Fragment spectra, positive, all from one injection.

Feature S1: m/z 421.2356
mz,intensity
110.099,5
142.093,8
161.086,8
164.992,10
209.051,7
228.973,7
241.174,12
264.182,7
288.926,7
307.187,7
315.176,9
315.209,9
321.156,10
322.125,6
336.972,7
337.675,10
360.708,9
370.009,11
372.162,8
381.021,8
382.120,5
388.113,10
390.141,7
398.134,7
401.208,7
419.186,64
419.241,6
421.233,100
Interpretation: Tentative composition C25H34NaO4+. This ion alone may not settle the call. Eluted at 355 s.

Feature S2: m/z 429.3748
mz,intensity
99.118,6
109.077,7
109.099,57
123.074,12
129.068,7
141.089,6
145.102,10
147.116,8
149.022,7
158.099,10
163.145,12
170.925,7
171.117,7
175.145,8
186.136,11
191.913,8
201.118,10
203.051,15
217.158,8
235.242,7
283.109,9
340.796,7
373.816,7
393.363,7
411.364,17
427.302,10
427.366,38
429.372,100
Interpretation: Composition C29H49O2+; not identified further. This scan alone may not settle the call. Some main peaks are unassigned, so the spectrum may be mixed. Eluted at 495 s.

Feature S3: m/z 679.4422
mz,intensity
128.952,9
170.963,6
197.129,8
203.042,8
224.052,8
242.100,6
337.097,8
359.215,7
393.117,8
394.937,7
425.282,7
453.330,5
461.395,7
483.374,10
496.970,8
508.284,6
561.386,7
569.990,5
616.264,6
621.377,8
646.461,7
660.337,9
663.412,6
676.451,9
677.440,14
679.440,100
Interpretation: Tentative composition C36H64NaO10+. This ion alone may not settle the call. Eluted at 474 s.

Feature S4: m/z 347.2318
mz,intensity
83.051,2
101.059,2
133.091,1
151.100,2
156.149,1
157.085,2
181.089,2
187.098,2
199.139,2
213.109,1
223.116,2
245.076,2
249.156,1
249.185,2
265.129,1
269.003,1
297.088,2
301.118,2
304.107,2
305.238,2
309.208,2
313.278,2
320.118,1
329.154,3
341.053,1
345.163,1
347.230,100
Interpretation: Tentative composition C18H32N2NaO3+. This ion alone may not settle the call. Eluted at 228 s.
